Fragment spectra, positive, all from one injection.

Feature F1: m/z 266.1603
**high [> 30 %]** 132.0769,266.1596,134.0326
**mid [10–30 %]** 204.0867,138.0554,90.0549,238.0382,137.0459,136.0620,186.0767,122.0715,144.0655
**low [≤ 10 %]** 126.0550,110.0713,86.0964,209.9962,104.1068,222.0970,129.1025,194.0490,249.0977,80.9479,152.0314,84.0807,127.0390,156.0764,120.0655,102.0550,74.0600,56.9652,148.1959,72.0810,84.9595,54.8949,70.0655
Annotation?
Low-mass fragments fit 137.0459 C5H5N4O+, 136.0620 C5H6N5+, 122.0715 C6H8N3+, 110.0713 C5H8N3+, 104.1068 C5H14NO+, 90.0549 C3H8NO2+, 86.0964 C5H12N+. Elutes at 0.3 min.

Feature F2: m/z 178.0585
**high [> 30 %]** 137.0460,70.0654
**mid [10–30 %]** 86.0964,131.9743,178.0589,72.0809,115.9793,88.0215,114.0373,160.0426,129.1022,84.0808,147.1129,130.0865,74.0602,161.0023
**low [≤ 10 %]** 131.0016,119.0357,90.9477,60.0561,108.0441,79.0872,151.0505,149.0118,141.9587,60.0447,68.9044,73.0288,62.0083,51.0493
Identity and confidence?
Ion formula C6H9N3NaO2+; adduct and structure open. This ion alone may not settle the call. Much of the strong signal is not assigned to this ion. Elutes at 0.3 min.

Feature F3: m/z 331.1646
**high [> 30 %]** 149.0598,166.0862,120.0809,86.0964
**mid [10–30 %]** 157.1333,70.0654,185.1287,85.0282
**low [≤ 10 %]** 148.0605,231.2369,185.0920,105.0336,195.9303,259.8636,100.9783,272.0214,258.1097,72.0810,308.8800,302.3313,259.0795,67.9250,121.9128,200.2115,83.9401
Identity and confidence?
Best ion formula, uncertain: C18H23N2O4+. Estimated probability 0.68. Elutes at 0.5 min.
Fragment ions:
185.1287 C9H17N2O2+
185.0920 C8H13N2O3+
166.0862 C9H12NO2+
157.1333 C8H17N2O+
149.0598 C9H9O2+
148.0605 C5H10NO4+
120.0809 C8H10N+
105.0336 C7H5O+
86.0964 C5H12N+
85.0282 C4H5O2+
72.0810 C4H10N+
70.0654 C4H8N+

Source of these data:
Species: Mus sp.
Instrument: Q Exactive
Material: small intestine lumen contents
Project: Mice GI lumen contents
